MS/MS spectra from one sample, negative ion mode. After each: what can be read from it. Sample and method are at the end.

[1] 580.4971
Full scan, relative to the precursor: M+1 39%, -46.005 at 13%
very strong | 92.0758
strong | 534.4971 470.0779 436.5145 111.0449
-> Best ion formula, uncertain: C35H66NO5-. Much of the strong signal is not assigned to this ion. It comes off at 757 s. Collision energy 24.

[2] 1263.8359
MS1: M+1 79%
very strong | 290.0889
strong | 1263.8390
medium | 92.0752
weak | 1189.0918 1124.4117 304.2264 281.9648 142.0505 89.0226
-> [M-H]- of C65H120N2O21; a weak lead is GM3 d20:1/22:0, CCCCCCCCCCCCCCCC=CC(O)C(COC1OC(CO)C(OC2OC(CO)C(O)C(OC3(C(=O)O)CC(O)C(NC(C)=O)C(C(O)C(O)CO)O3)C2O)C(O)C1O)NC(=O)CCCCCCCCCCCCCCCCCCCCC or something close to it. Confidence 0.52. It comes off at 751 s. Collision energy 24.
Fragment ions: m/z 1263.8390 C65H119N2O21- (precursor); m/z 290.0889 C11H16NO8-; m/z 142.0505 C6H8NO3-
Chance of each structure for C65H120N2O21 [M-H]-: GM3 d18:1/24:0, CCCCCCCCCCCCCC=CC(O)C(COC1OC(CO)C(OC2OC(CO)C(O)C(OC3(C(=O)O)CC(O)C(NC(C)=O)C(C(O)C(O)CO)O3)C2O)C(O)C1O)NC(=O)CCCCCCCCCCCCCCCCCCCCCCC: 11%; GM3 d20:1/22:0, CCCCCCCCCCCCCCCC=CC(O)C(COC1OC(CO)C(OC2OC(CO)C(O)C(OC3(C(=O)O)CC(O)C(NC(C)=O)C(C(O)C(O)CO)O3)C2O)C(O)C1O)NC(=O)CCCCCCCCCCCCCCCCCCCCC: 9%; something else: 80%

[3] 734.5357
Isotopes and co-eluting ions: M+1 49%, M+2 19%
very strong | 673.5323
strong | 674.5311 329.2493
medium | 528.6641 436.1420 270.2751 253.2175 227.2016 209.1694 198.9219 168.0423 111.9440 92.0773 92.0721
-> Best ion formula, uncertain: C40H77ClNO8-. This ion alone may not settle the call. It comes off at 754 s. Collision energy 24.

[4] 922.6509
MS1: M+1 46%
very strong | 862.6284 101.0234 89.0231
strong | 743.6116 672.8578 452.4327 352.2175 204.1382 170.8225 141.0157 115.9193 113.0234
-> Best ion formula, uncertain: C48H92NO15-. It comes off at 749 s. Collision energy 24.

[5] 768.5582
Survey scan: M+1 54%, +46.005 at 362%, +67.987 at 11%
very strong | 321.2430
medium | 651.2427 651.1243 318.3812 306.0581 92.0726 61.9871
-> Best ion formula, uncertain: C43H79NO8P-. It comes off at 757 s. Collision energy 24.

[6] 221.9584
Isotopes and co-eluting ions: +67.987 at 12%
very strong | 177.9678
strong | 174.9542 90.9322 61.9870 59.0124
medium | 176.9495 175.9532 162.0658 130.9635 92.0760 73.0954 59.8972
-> Reads as inorganic or metal-containing ion. Confidence 0.80. It comes off at 748 s. Collision energy 24.

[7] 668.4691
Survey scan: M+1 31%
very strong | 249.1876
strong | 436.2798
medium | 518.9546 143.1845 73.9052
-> Tentatively the lipid PE O-32:4 (C37H68NO7P, [M-H]-). It comes off at 744 s. Collision energy 24.

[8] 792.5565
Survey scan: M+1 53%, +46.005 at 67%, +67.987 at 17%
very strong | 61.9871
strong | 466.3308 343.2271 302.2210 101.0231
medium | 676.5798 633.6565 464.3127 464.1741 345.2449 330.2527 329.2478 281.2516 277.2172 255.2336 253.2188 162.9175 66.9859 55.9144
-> Best ion formula, uncertain: C45H79NO8P-. This scan alone may not settle the call. It comes off at 755 s. Collision energy 24.

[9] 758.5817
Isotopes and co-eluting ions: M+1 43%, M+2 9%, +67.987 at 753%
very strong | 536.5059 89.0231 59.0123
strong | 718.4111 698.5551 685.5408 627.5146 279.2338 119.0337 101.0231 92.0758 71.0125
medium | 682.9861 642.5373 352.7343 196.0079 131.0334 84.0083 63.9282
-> Best ion formula, uncertain: C42H80NO10-. This ion alone may not settle the call. It comes off at 750 s. Collision energy 24.

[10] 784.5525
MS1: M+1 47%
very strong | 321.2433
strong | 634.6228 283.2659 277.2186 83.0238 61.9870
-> Best ion formula, uncertain: C43H79NO9P-. It comes off at 739 s. Collision energy 24.

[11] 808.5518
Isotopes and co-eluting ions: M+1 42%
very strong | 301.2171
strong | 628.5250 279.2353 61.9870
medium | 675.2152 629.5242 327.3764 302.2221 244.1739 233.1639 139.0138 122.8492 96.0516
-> Best ion formula, uncertain: C45H79NO9P-. This scan alone may not settle the call. It comes off at 742 s. Collision energy 24.

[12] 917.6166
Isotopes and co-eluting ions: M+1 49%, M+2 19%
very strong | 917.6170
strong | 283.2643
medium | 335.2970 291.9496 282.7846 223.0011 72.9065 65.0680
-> Likely formula C49H91O13P ([M-H]-, ion C49H90O13P-). Confidence 0.72. It comes off at 740 s. Collision energy 24.
Fragment ions: m/z 917.6170 C49H90O13P- (precursor); m/z 335.2970 C22H39O2-; m/z 283.2643 C18H35O2-; m/z 223.0011 C6H8O7P-

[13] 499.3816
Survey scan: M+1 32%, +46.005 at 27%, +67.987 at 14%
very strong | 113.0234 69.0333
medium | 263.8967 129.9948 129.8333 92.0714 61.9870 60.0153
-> Best ion formula, uncertain: C32H51O4-. This scan alone may not settle the call. It comes off at 739 s. Collision energy 24.

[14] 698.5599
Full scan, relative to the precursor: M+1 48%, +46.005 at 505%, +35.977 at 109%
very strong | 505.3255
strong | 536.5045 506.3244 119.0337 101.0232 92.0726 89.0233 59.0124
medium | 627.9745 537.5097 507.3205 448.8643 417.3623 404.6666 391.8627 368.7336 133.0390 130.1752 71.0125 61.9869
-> Best ion formula, uncertain: C40H76NO8-. It comes off at 754 s. Collision energy 24.

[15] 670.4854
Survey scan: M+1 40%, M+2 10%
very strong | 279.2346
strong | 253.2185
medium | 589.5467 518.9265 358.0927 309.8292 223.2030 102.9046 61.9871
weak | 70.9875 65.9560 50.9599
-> Tentative formulas, best first: C37H69NO7P- (score 0.31, explains 38%). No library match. It comes off at 757 s. Collision energy 24.

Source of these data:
Sample origin: Homo sapiens
Instrument: Thermo Q Exactive Orbitrap
Preparation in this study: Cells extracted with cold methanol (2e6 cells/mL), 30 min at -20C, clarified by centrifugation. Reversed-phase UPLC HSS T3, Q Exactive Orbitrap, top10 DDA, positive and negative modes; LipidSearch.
Genotype: IFITM3 overexpression
Strain: THP1
Material: cultured cells
Sample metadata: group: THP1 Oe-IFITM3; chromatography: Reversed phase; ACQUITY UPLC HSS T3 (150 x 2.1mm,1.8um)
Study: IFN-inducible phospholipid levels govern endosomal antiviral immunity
